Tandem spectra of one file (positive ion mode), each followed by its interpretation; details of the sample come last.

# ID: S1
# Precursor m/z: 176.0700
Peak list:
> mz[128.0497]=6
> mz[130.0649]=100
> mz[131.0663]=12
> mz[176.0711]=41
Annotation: [M+H]+ of C10H9NO2, probably Indole-3-acetic acid, O=C(O)Cc1c[nH]c2ccccc12. Estimated probability 0.76. RT = 2.7 min.
Candidates for C10H9NO2 [M+H]+, with the chance of each: Indole-3-acetic acid, O=C(O)Cc1c[nH]c2ccccc12, p=76% | something else, p=24%
Annotated peaks: 128.0497 C9H6N+ loss of CH4O2 | 130.0649 C9H8N+ indolylmethyl (quinolinium) | 176.0711 C10H10NO2+ (precursor)

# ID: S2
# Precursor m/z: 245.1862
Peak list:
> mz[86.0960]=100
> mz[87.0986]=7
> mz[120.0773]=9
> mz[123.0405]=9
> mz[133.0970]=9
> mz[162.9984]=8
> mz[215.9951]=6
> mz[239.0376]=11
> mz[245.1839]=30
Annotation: [M+H]+ of C12H24N2O3; probably H-Ile-Leu-OH, CCC(C)C(N)C(=O)NC(CC(C)C)C(=O)O or a near isomer. Likely class: Carboxylic acids and derivatives. Estimated probability 0.76. RT = 2.1 min.
Candidates for C12H24N2O3 [M+H]+, with the chance of each: Leucylleucine, CC(C)CC(N)C(=O)NC(CC(C)C)C(=O)O, p=30% | H-Leu-Ile-OH, CCC(C)C(NC(=O)C(N)CC(C)C)C(=O)O, p=8% | H-Ile-Leu-OH, CCC(C)C(N)C(=O)NC(CC(C)C)C(=O)O, p=6% | Isoleucylisoleucine, CCC(C)C(N)C(=O)NC(C(=O)O)C(C)CC, p=4% | something else, p=52%
Annotated peaks: 86.0960 C5H12N+ | 133.0970 C5H13N2O2+ | 245.1839 C12H25N2O3+ (precursor)

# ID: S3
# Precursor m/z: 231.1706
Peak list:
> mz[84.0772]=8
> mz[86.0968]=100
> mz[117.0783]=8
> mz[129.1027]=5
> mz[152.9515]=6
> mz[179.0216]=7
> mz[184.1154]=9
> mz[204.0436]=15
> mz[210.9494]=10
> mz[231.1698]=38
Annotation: Ion C11H23N2O3+, likely [M+H]+ of C11H22N2O3; structure open. Likely class: Carboxylic acids and derivatives. This scan alone may not settle the call. Estimated probability 0.93. RT = 0.8 min.
Candidates for C11H22N2O3 [M+H]+, with the chance of each: CCCCNCC(=O)NC(C(=O)O)C(C)C, p=30% | Leucylvaline, CC(C)CC(N)C(=O)NC(C(=O)O)C(C)C, p=11% | H-Ile-Val-OH, CCC(C)C(N)C(=O)NC(C(=O)O)C(C)C, p=6% | Valylleucine, CC(C)CC(NC(=O)C(N)C(C)C)C(=O)O, p=4% | something else, p=49%
Annotated peaks: 86.0968 C5H12N+ | 129.1027 C6H13N2O+ | 231.1698 C11H23N2O3+ (precursor)

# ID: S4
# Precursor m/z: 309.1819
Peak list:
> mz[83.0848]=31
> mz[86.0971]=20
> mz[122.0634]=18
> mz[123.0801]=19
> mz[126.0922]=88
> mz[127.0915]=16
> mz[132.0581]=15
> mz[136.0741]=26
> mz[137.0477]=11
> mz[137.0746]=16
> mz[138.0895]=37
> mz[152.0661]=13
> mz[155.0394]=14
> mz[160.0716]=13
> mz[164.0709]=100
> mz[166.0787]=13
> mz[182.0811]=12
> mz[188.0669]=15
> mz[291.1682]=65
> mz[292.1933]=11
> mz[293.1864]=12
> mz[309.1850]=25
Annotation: Composition C16H25N2O4+; not identified further. This scan alone may not settle the call. RT = 2.6 min

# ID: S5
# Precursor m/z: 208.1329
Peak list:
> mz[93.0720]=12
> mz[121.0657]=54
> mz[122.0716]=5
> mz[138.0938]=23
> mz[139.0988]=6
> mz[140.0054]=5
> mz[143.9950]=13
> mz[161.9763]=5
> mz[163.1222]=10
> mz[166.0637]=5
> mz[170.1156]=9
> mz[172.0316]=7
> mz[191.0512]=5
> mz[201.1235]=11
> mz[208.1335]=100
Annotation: Composition C12H18NO2+; not identified further. This scan alone may not settle the call. RT = 2.6 min

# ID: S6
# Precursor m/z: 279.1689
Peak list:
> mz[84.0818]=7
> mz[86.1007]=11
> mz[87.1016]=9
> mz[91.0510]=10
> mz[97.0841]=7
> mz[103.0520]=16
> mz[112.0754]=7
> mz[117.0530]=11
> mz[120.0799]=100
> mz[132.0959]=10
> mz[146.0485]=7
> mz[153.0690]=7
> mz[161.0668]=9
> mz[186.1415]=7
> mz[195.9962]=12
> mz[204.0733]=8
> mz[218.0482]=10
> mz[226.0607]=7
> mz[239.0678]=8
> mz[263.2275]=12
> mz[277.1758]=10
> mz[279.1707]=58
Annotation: Best ion formula, uncertain: C15H23N2O3+. Likely class: Carboxylic acids and derivatives. Estimated probability 0.69. RT = 2.4 min.
Annotated peaks: 112.0754 C6H10NO+ | 120.0799 C8H10N+ | 153.0690 C12H9+ | 279.1707 C15H23N2O3+ (precursor)

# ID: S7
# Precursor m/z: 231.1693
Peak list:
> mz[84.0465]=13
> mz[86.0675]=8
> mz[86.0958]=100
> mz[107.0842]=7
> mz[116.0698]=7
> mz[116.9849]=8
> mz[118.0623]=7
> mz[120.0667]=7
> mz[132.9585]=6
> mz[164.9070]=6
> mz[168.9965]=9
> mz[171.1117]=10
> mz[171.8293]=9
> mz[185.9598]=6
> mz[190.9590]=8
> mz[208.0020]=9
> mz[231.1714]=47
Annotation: Ion C11H23N2O3+, likely [M+H]+ of C11H22N2O3; structure open. This scan alone may not settle the call. Estimated probability 0.91. RT = 0.8 min.
Candidates for C11H22N2O3 [M+H]+, with the chance of each: CCCCNCC(=O)NC(C(=O)O)C(C)C, p=30% | Leucylvaline, CC(C)CC(N)C(=O)NC(C(=O)O)C(C)C, p=11% | H-Ile-Val-OH, CCC(C)C(N)C(=O)NC(C(=O)O)C(C)C, p=6% | Valylleucine, CC(C)CC(NC(=O)C(N)C(C)C)C(=O)O, p=4% | something else, p=49%
Annotated peaks: 86.0958 C5H12N+ | 107.0842 C8H11+ | 116.0698 C5H10NO2+ | 171.1117 C8H15N2O2+ loss of C3H8O | 231.1714 C11H23N2O3+ (precursor)

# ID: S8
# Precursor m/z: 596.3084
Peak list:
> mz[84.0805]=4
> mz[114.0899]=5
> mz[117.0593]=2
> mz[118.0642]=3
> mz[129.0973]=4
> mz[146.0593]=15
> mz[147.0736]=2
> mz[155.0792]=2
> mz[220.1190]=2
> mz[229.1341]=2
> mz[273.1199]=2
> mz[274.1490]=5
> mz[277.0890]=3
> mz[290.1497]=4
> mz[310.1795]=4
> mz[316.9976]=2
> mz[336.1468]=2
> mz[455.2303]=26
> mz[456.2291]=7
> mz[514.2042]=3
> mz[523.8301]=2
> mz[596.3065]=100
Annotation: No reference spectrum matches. No formula scored well. Small ions: 118.0642 C8H8N+, 84.0805 C5H10N+. RT = 2.7 min

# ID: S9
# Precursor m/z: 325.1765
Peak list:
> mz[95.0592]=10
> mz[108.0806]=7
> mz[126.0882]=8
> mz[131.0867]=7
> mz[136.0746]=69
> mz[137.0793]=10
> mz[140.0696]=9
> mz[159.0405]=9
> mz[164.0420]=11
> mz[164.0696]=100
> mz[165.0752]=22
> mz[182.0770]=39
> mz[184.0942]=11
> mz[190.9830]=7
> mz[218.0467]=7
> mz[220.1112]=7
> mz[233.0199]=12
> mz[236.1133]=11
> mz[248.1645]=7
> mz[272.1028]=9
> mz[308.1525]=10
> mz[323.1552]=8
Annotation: Best ion formula, uncertain: C16H25N2O5+. This scan alone may not settle the call. Estimated probability 0.69. RT = 2.6 min.
Annotated peaks: 95.0592 C5H7N2+ | 108.0806 C7H10N+ | 136.0746 C8H10NO+ | 140.0696 C7H10NO2+ | 164.0696 C9H10NO2+ | 236.1133 C12H16N2O3+• | 248.1645 C15H22NO2+ loss of CH3NO3

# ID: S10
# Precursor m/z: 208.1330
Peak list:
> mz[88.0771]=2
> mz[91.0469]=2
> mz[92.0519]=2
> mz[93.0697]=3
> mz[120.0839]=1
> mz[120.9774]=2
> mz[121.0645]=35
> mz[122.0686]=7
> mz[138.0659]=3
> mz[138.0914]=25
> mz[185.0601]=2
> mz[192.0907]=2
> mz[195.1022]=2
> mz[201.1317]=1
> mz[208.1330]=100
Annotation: Composition C12H18NO2+; not identified further. This scan alone may not settle the call. Estimated probability 0.97. RT = 2.6 min.
Annotated peaks: 93.0697 C7H9+ | 121.0645 C8H9O+ loss of C4H9NO | 138.0914 C8H12NO+ loss of C4H6O | 208.1330 C12H18NO2+ (precursor)

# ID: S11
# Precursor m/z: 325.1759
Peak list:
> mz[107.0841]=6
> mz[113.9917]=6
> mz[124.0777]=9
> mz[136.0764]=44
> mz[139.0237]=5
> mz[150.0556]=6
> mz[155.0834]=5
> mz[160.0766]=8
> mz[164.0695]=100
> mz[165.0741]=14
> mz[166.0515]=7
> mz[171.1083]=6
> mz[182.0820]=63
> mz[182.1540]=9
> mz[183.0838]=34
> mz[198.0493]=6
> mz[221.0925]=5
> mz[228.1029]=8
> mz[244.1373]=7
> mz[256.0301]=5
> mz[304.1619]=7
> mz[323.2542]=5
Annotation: Best ion formula, uncertain: C16H25N2O5+. This scan alone may not settle the call. RT = 2.5 min

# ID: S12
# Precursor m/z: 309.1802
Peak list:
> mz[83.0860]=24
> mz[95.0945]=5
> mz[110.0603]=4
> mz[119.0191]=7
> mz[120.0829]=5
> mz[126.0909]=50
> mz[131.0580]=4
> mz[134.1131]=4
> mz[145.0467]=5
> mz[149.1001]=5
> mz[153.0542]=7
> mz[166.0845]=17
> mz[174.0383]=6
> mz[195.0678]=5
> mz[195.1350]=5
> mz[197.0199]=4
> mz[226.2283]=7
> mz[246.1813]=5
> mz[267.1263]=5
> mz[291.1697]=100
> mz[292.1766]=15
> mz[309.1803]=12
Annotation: Best ion formula, uncertain: C16H25N2O4+. Estimated probability 0.89. RT = 2.7 min.
Annotated peaks: 83.0860 C6H11+ | 110.0603 C6H8NO+ | 126.0909 C7H12NO+ | 153.0542 C8H9O3+ | 291.1697 C16H23N2O3+ loss of H2O | 292.1766 C16H24N2O3+• | 309.1803 C16H25N2O4+ (precursor)

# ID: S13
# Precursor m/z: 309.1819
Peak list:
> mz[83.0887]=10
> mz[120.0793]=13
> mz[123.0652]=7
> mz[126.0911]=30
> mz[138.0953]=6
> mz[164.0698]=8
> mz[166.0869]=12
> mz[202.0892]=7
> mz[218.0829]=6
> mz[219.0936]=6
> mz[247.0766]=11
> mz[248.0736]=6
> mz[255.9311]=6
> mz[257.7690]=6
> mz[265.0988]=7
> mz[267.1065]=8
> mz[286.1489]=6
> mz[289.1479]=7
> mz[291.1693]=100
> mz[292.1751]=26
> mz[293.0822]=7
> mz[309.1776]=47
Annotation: Ion C16H25N2O4+, likely [M+H]+ of C16H24N2O4; structure open. This scan alone may not settle the call. Estimated probability 0.72. RT = 2.7 min.
Annotated peaks: 120.0793 C8H10N+ | 123.0652 C4H11O4+ | 126.0911 C7H12NO+ | 164.0698 C9H10NO2+ | 291.1693 C16H23N2O3+ loss of H2O | 309.1776 C16H25N2O4+ (precursor)

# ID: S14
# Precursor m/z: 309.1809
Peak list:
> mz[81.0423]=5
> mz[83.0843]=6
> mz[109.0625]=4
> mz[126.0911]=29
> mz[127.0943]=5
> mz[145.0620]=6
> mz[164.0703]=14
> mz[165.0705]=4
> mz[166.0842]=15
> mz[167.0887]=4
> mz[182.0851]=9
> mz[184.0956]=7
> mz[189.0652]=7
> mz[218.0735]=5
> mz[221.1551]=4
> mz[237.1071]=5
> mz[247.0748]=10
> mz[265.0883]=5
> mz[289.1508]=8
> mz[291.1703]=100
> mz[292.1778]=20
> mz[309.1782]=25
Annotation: Ion C16H25N2O4+, likely [M+H]+ of C16H24N2O4; structure open. This scan alone may not settle the call. Estimated probability 0.75. RT = 2.6 min.
Annotated peaks: 83.0843 C6H11+ | 126.0911 C7H12NO+ | 164.0703 C9H10NO2+ | 184.0956 C9H14NO3+ | 291.1703 C16H23N2O3+ loss of H2O | 292.1778 C16H24N2O3+• | 309.1782 C16H25N2O4+ (precursor)

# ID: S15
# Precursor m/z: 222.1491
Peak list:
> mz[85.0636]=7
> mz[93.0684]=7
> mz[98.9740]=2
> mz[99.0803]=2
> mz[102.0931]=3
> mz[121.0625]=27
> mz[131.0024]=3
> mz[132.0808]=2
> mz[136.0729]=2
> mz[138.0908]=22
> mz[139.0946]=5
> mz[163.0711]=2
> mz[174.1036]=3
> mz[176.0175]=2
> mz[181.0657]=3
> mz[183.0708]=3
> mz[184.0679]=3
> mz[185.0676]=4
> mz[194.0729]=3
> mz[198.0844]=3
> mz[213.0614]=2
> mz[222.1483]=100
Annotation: Composition C13H20NO2+; not identified further. RT = 2.8 min

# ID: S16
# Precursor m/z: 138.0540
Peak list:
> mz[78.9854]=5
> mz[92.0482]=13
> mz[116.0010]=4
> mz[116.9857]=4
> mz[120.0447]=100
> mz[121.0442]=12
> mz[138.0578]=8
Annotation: Composition C7H8NO2+; not identified further. This scan alone may not settle the call. Estimated probability 0.98. RT = 1.8 min.
Annotated peaks: 92.0482 C6H6N+ loss of CH2O2 | 120.0447 C7H6NO+ loss of H2O

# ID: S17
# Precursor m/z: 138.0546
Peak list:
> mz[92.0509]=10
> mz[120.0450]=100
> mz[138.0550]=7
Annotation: Composition C7H8NO2+; not identified further. This scan alone may not settle the call. Estimated probability 0.95. RT = 1.8 min.
Annotated peaks: 120.0450 C7H6NO+ loss of H2O | 138.0550 C7H8NO2+ (precursor)

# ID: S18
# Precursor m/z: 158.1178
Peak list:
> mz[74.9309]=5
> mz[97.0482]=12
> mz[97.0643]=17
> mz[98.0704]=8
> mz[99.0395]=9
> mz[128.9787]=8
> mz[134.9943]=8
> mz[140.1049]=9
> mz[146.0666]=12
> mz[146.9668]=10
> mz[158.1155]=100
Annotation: Composition C8H16NO2+; not identified further. RT = 2.2 min

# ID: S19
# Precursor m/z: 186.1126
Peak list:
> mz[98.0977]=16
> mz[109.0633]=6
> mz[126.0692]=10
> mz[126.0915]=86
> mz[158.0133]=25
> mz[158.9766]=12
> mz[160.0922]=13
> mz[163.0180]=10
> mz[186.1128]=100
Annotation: Ion C9H16NO3+, likely [M+H]+ of C9H15NO3; structure open. Estimated probability 0.85. RT = 2.5 min.
Annotated peaks: 126.0915 C7H12NO+ loss of C2H4O2 | 186.1128 C9H16NO3+ (precursor)

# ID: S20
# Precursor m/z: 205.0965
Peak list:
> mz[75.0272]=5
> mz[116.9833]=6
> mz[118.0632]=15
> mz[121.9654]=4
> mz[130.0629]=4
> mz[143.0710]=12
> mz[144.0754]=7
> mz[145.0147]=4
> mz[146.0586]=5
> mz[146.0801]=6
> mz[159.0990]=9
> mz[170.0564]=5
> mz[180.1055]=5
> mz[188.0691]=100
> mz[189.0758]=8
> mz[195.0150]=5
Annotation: [M+H]+ of C11H12N2O2, probably Tryptophan, NC(Cc1c[nH]c2ccccc12)C(=O)O. Likely class: Indoles and derivatives. This scan alone may not settle the call. Estimated probability 0.87. RT = 0.9 min.
Candidates for C11H12N2O2 [M+H]+, with the chance of each: Tryptophan, NC(Cc1c[nH]c2ccccc12)C(=O)O, p=87% | something else, p=13%
Annotated peaks: 146.0586 C9H8NO+ loss of C2H5NO | 188.0691 C11H10NO2+ loss of NH3

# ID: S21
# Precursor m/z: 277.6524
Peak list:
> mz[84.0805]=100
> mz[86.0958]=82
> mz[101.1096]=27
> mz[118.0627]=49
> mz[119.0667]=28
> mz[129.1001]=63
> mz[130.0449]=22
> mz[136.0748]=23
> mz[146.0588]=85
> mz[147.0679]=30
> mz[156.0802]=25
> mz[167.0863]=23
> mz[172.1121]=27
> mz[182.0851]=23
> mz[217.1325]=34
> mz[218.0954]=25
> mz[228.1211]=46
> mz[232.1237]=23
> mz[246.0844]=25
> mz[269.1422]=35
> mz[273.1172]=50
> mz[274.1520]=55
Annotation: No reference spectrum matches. No formula scored well. RT = 2.4 min

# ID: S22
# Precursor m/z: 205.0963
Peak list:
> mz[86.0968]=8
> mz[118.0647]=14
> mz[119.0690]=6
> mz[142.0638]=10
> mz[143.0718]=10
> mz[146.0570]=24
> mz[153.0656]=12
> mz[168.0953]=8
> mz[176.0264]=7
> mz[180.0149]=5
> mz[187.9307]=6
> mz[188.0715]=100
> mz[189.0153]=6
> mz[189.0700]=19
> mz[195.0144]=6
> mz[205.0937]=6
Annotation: Composition C11H13N2O2+; not identified further. RT = 0.9 min

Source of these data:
Source: Homo sapiens
Mass spectrometer: maXis
Run details: clinical group: healthy; method: reverse phase C18, ESI positive, maXis II; material: feces; extract: methanol-water (1:1)
Data set: twin study
